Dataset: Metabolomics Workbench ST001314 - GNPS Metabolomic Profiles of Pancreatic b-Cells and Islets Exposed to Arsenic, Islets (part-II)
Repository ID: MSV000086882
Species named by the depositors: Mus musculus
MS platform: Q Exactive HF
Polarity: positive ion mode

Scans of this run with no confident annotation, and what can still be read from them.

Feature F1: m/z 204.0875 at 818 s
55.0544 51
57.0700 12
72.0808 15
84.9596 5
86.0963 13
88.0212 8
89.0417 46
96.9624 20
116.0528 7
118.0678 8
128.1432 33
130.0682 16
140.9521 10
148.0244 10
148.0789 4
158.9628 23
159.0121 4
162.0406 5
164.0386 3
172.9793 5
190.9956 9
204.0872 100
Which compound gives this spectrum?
Ion formula C9H18NS2+; adduct and structure open. A better scan would help confirm this.
Assigned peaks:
  55.0544 C4H7+
  57.0700 C4H9+
  72.0808 C4H10N+
  86.0963 C5H12N+
  88.0212 C3H6NS+
  89.0417 C4H9S+
  116.0528 C5H10NS+ (loss of C4H8S)
  118.0678 C5H12NS+ (loss of C4H6S)
  128.1432 C8H18N+ (loss of CS2)
  130.0682 C6H12NS+ (loss of C3H6S)
  148.0244 C5H10NS2+ (loss of C4H8)
  162.0406 C6H12NS2+ (loss of C3H6)
  204.0872 precursor

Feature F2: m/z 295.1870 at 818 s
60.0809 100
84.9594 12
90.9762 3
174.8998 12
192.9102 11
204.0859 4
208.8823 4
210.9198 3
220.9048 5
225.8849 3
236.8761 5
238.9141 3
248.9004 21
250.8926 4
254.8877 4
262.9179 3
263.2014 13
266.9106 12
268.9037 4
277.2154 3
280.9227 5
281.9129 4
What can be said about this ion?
Best ion formula, uncertain: C12H27N2O6+. This spectrum alone may not be enough to confirm it.
Assigned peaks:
  60.0809 C3H10N+
Ranked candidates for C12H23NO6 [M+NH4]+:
  0.06 CCC(C)OC1OC(CO)C(O)C(O)C1NC(C)=O
  0.06 CCCCOC1OC(CO)C(O)C(O)C1NC(C)=O
  0.05 tert-Butyl 2-acetamido-2-deoxy-b-glucopyranoside, CC(=O)NC1C(OC(C)(C)C)OC(CO)C(O)C1O
  0.83 other

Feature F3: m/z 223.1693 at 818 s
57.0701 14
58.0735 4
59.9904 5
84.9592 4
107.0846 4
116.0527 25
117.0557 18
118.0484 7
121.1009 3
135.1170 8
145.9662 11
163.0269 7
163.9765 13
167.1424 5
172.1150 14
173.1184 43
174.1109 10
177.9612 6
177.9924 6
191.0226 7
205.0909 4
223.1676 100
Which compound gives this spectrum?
Best ion formula, uncertain: C14H23O2+. This spectrum alone may not be enough to confirm it.
